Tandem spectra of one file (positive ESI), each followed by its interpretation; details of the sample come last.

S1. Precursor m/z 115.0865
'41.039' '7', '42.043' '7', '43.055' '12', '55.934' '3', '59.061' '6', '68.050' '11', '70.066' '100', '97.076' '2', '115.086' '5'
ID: C5H11N2O+; most likely C5H10N2O as [M+H]+. No structure assigned. Estimated probability 0.89. tR 47.9 min.
Fragment ions: 41.039: C3H5+ loss of C2H6N2O | 43.055: C3H7+ loss of C2H4N2O | 59.061: C2H7N2+ loss of C3H4O | 68.050: C4H6N+ loss of CH5NO | 70.066: C4H8N+ loss of CH3NO | 115.086: C5H11N2O+ precursor
Structure candidates, most likely first: 0.23 3-aminopiperidin-2-one, NC1CCCNC1=O as [M+H]+ | 0.18 Ornithine, NCCCC(N)C(=O)O as [M+H-H2O]+ | 0.11 prolinamide, NC(=O)C1CCCN1 as [M+H]+ | 0.48 none of these

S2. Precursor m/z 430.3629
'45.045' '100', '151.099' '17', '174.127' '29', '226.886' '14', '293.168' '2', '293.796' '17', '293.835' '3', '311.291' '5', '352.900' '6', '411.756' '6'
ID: Formula candidates: C23H48N3O4+, score 0.28. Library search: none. tR 83.3 min.

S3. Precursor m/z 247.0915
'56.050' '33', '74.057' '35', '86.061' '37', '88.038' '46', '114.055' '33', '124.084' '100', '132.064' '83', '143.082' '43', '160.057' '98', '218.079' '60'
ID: C9H15N2O6+; most likely C9H14N2O6 as [M+H]+. No structure assigned. tR 42.3 min.

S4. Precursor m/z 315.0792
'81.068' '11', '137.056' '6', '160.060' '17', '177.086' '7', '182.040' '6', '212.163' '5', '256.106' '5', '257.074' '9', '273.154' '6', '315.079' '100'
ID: [M+Na]+ of C10H16N2O8; a weak lead is EDTA, O=C(O)CN(CCN(CC(=O)O)CC(=O)O)CC(=O)O or something close to it. Estimated probability 0.57. tR 53.3 min.
Fragment ions: 160.060: C6H10NO4+ | 177.086: C6H13N2O4+ | 257.074: C8H14N2NaO6+ loss of C2H2O2 | 315.079: C10H16N2NaO8+ precursor
Structure candidates for C10H16N2O8 [M+Na]+, most likely first: 0.33 EDTA, O=C(O)CN(CCN(CC(=O)O)CC(=O)O)CC(=O)O | 0.07 COC(=O)N(CCN(CC(=O)O)C(=O)OC)CC(=O)O | 0.60 none of these

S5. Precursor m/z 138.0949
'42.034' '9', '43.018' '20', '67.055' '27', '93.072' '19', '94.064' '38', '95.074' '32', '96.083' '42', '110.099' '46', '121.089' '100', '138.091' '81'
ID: Formula: undetermined. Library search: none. tR 64.7 min.

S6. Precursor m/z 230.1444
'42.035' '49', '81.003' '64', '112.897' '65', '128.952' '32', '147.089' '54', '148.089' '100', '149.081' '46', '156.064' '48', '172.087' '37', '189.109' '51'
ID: By mass alone: 42.035 C2H4N+. Formula: undetermined. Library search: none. tR 64.7 min.

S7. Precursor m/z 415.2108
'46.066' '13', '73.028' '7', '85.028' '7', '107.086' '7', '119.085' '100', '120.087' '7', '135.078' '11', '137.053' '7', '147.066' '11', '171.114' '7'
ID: C24H31O6+; most likely C24H30O6 as [M+H]+. No structure assigned. Estimated probability 0.78. tR 103.4 min.
Fragment ions: 73.028: C3H5O2+ | 85.028: C4H5O2+ | 107.086: C8H11+ | 119.085: C9H11+ | 147.066: C6H11O4+

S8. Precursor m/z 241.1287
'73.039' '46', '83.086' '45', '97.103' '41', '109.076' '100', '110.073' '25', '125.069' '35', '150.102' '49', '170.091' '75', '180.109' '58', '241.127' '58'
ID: By mass alone: 109.076 C6H9N2+, 73.039 C2H5N2O+. Formula: undetermined. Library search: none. tR 48.0 min.

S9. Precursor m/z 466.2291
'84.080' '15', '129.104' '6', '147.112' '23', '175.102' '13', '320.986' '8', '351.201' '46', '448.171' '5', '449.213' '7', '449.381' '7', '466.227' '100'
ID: C21H32N5O7+; most likely C21H31N5O7 as [M+H]+. No structure assigned. This scan alone may not settle the call. Estimated probability 0.85. tR 48.0 min.
Fragment ions: 84.080: C5H10N+ | 147.112: C6H15N2O2+ | 351.201: C17H27N4O4+ | 466.227: C21H32N5O7+ precursor
Structure candidates for C21H31N5O7 [M+H]+, most likely first: 0.18 NCCCCC(NC(=O)C(Cc1ccccc1)NC(=O)CNC(=O)C(N)CC(=O)O)C(=O)O (in silico) | 0.82 none of these

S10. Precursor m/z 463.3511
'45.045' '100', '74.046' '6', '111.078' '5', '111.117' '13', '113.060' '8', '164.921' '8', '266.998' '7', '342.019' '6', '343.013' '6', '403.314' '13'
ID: By mass alone: 113.060 C6H9O2+, 111.117 C8H15+. Formula: undetermined. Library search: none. tR 102.2 min.

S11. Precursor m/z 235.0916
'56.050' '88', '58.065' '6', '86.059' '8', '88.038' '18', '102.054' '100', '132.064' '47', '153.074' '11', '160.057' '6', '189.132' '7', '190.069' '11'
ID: [M+H]+ of C8H14N2O6; a weak lead is Ethylenediaminetriacetic acid, O=C(O)CNCCN(CC(=O)O)CC(=O)O or something close to it. Likely class: Carboxylic acids and derivatives. Estimated probability 0.52. tR 41.8 min.
Fragment ions: 56.050: C3H6N+ | 58.065: C3H8N+ | 86.059: C4H8NO+ | 88.038: C3H6NO2+ | 102.054: C4H8NO2+ | 132.064: C5H10NO3+
Structure candidates for C8H14N2O6 [M+H]+, most likely first: 0.40 Ethylenediaminetriacetic acid, O=C(O)CNCCN(CC(=O)O)CC(=O)O | 0.60 none of these

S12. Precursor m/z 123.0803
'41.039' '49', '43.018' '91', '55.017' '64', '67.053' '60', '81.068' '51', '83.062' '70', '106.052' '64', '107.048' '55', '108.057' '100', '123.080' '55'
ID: C8H11O+; most likely C8H10O as [M+H]+. No structure assigned. Estimated probability 0.82. tR 103.4 min.
Fragment ions: 41.039: C3H5+ loss of C5H6O | 43.018: C2H3O+ loss of C6H8 | 55.017: C3H3O+ loss of C5H8 | 67.053: C5H7+ loss of C3H4O | 107.048: C7H7O+ loss of CH4 | 123.080: C8H11O+ precursor
Structure candidates for C8H10O [M+H]+, most likely first: 0.09 2-Ethylphenol, CCc1ccccc1O | 0.05 2,5-dimethyloxepine, CC1=CC=C(C)OC=C1 | 0.03 2,6-Xylenol, Cc1cccc(C)c1O | 0.83 none of these

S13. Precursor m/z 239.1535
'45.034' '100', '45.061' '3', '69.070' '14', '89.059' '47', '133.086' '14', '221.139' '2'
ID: By mass alone: 69.070 C5H9+, 45.034 C2H5O+. Formula: undetermined. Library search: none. tR 64.6 min.

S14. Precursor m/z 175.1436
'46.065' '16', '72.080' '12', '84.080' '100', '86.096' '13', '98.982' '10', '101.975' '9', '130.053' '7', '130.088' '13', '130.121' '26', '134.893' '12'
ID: Tentative composition C8H19N2O2+. This spectrum alone may not be enough to confirm it. Estimated probability 0.59. tR 42.1 min.
Fragment ions: 46.065: C2H8N+ | 72.080: C4H10N+ | 84.080: C5H10N+ loss of C3H9NO2 | 86.096: C5H12N+ loss of C3H7NO2

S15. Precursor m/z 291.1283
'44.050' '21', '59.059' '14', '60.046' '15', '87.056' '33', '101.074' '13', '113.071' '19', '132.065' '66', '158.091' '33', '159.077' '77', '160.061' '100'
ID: [M+H]+ of C10H18N4O6; a weak lead is NC(=O)CN(CCN(CC(=O)O)CC(=O)O)CC(N)=O or something close to it. Likely class: Carboxylic acids and derivatives. Estimated probability 0.50. tR 59.4 min.
Fragment ions: 44.050: C2H6N+ | 59.059: C2H7N2+ | 60.046: C2H6NO+ | 87.056: C3H7N2O+ | 113.071: C5H9N2O+ | 132.065: C5H10NO3+ | 159.077: C6H11N2O3+ | 160.061: C6H10NO4+
Structure candidates for C10H18N4O6 [M+H]+, most likely first: 0.32 NC(=O)CN(CCN(CC(=O)O)CC(=O)O)CC(N)=O | 0.15 NC(=O)CN(CCN(CC(N)=O)CC(=O)O)CC(=O)O | 0.04 NC(=O)CN(CCN(CNC=O)CC(=O)O)COC=O | 0.49 none of these

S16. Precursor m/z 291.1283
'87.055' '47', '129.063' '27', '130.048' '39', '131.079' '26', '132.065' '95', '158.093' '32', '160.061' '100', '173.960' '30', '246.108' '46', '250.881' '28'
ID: Tentative composition C10H19N4O6+. Estimated probability 0.59. tR 43.1 min.
Fragment ions: 87.055: C3H7N2O+ | 132.065: C5H10NO3+ | 158.093: C6H12N3O2+ | 160.061: C6H10NO4+ | 246.108: C9H16N3O5+ loss of CH3NO
Structure candidates for C10H18N4O6 [M+H]+, most likely first: 0.39 NC(=O)CN(CCN(CC(=O)O)CC(=O)O)CC(N)=O | 0.06 NC(=O)CN(CCN(CC(N)=O)CC(=O)O)CC(=O)O | 0.55 none of these

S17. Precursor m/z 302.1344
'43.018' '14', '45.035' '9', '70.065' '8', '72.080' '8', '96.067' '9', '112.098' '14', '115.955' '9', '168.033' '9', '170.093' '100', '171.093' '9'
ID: Losses from the precursor: C5H8O4 to 170.093. By mass alone: 72.080 C4H10N+, 70.065 C4H8N+, 45.035 C2H5O+, 43.018 C2H3O+. Formula candidates: C12H20N3O6+, score 0.19. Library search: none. tR 48.1 min.

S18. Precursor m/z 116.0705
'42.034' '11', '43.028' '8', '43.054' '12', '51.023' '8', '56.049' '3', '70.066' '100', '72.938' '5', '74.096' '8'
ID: [M+H]+ of C5H9NO2; a weak lead is Proline, O=C(O)C1CCCN1 or something close to it. Likely class: Carboxylic acids and derivatives. Estimated probability 0.60. tR 45.8 min.
Fragment ions: 42.034: C2H4N+ loss of C3H6O2 | 43.054: C3H7+ loss of C2H3NO2 | 51.023: C4H3+ loss of CH7NO2 | 70.066: C4H8N+ loss of CH2O2
Structure candidates for C5H9NO2 [M+H]+, most likely first: 0.28 Proline, O=C(O)C1CCCN1 | 0.72 none of these

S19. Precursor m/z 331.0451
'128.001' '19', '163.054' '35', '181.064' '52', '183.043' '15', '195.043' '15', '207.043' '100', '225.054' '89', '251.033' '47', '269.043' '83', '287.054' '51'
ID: Reads as calcium adduct ion (CaC10H15N2O8+). Estimated probability 0.79. tR 63.8 min.

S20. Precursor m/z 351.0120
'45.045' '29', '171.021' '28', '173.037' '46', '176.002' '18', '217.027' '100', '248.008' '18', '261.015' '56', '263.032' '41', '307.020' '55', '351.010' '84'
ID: Formula: undetermined. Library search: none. tR 56.3 min.

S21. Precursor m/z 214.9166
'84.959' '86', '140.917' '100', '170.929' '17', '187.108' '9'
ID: Reads as inorganic or metal-containing ion. Estimated probability 0.80. tR 65.9 min.

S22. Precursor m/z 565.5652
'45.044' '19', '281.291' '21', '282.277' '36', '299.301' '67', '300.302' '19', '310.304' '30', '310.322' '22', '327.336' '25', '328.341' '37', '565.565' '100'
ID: Tentative composition C36H73N2O2+. tR 103.5 min.

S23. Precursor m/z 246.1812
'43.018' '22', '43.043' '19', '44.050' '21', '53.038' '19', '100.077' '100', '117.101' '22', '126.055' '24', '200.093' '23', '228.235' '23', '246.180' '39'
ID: Tentative composition C11H24N3O3+. This spectrum alone may not be enough to confirm it. Estimated probability 0.54. tR 44.6 min.
Fragment ions: 43.018: C2H3O+ | 44.050: C2H6N+ | 53.038: C4H5+ | 100.077: C5H10NO+ | 117.101: C5H13N2O+ | 126.055: C6H8NO2+ | 246.180: C11H24N3O3+ precursor
Structure candidates for C11H24N3O3 [M]+, most likely first: 0.13 C[N+](C)(C)CC(=O)NCCCCC(N)C(=O)O | 0.03 C[N+](C)(C)CC(=O)NC(CCCCN)C(=O)O (in silico) | 0.84 none of these

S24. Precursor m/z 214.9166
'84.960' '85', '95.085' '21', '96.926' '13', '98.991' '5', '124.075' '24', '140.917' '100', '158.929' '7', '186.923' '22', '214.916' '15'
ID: Reads as inorganic or metal-containing ion. Estimated probability 0.80. tR 66.8 min.

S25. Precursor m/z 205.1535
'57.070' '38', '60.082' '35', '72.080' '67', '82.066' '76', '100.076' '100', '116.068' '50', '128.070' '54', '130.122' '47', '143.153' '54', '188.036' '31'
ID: Tentative composition C9H21N2O3+. Estimated probability 0.51. tR 45.0 min.
Fragment ions: 57.070: C4H9+ | 60.082: C3H10N+ | 72.080: C4H10N+ | 82.066: C5H8N+ | 100.076: C5H10NO+ | 128.070: C6H10NO2+ loss of C3H11NO | 130.122: C7H16NO+ loss of C2H5NO2

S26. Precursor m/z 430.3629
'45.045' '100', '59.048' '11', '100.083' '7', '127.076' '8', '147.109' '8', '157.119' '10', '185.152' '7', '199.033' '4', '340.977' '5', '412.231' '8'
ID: By mass alone: 59.048 C3H7O+. Formula candidates: C23H48N3O4+, score 0.10. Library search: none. tR 47.0 min.

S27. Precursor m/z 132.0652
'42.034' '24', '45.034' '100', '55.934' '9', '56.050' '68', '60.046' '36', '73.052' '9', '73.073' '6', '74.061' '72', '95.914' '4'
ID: C5H10NO3+; most likely C5H9NO3 as [M+H]+. No structure assigned. Estimated probability 0.90. tR 63.6 min.
Fragment ions: 42.034: C2H4N+ loss of C3H6O3 | 45.034: C2H5O+ loss of C3H5NO2 | 56.050: C3H6N+ loss of C2H4O3 | 60.046: C2H6NO+ loss of C3H4O2 | 74.061: C3H8NO+ loss of C2H2O2
Structure candidates for C5H9NO3 [M+H]+, most likely first: 0.06 3-(2-hydroxyethyl)-1,3-oxazolidin-5-one, O=C1CN(CCO)CO1 | 0.06 2-(1,3-oxazolidin-3-yl)acetic acid, O=C(O)CN1CCOC1 | 0.88 none of these

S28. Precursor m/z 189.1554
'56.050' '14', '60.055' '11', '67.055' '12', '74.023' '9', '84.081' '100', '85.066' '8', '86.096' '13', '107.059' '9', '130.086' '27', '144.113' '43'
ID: Formula: undetermined. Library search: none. tR 43.7 min.

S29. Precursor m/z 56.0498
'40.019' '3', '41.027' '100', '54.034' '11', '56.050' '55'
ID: Tentative composition C3H6N+. Possibly formed in the source. Estimated probability 0.55. tR 62.4 min.

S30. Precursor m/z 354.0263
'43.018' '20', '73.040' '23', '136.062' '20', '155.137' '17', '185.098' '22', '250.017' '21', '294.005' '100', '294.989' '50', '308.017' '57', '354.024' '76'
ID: Losses from the precursor: C2H4O2 to 294.005. By mass alone: 73.040 C2H5N2O+, 43.018 C2H3O+. Formula: undetermined. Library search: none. tR 47.3 min.

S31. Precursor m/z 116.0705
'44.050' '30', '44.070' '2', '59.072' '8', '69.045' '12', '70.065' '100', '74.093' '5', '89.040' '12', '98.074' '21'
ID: Likely Proline, O=C(O)C1CCCN1 or a close isomer (C5H9NO2, [M+H]+). Likely class: Carboxylic acids and derivatives. Estimated probability 0.76. tR 39.6 min.
Fragment ions: 44.050: C2H6N+ loss of C3H4O2 | 70.065: C4H8N+ loss of CH2O2
Structure candidates for C5H9NO2 [M+H]+, most likely first: 0.45 Proline, O=C(O)C1CCCN1 | 0.55 none of these

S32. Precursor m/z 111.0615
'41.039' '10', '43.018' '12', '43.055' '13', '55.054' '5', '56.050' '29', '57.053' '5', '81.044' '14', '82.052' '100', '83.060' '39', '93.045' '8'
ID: Formula: undetermined. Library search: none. tR 39.5 min.

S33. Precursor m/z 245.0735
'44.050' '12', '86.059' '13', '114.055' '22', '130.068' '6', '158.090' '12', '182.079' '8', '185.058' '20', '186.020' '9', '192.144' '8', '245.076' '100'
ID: By mass alone: 114.055 C5H8NO2+, 86.059 C4H8NO+, 44.050 C2H6N+. Formula: undetermined. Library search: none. tR 58.7 min.

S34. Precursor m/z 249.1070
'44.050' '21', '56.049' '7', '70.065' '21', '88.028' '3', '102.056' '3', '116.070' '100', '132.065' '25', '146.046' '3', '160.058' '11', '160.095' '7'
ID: [M+H]+ of C9H16N2O6; a weak lead is 2-[2-[bis(carboxymethyl)amino]ethyl-methylamino]acetic acid, CN(CCN(CC(=O)O)CC(=O)O)CC(=O)O or something close to it. Likely class: Carboxylic acids and derivatives. Estimated probability 0.51. tR 61.5 min.
Fragment ions: 44.050: C2H6N+ | 56.049: C3H6N+ | 70.065: C4H8N+ | 116.070: C5H10NO2+ | 132.065: C5H10NO3+
Structure candidates for C9H16N2O6 [M+H]+, most likely first: 0.30 2-[2-[bis(carboxymethyl)amino]ethyl-methylamino]acetic acid, CN(CCN(CC(=O)O)CC(=O)O)CC(=O)O | 0.06 CC(NCCN(CC(=O)O)CC(=O)O)C(=O)O (in silico) | 0.64 none of these

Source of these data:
Organism or sample type: Homo sapiens
Mass spectrometer: 6545 Q-TOF LC/MS
Data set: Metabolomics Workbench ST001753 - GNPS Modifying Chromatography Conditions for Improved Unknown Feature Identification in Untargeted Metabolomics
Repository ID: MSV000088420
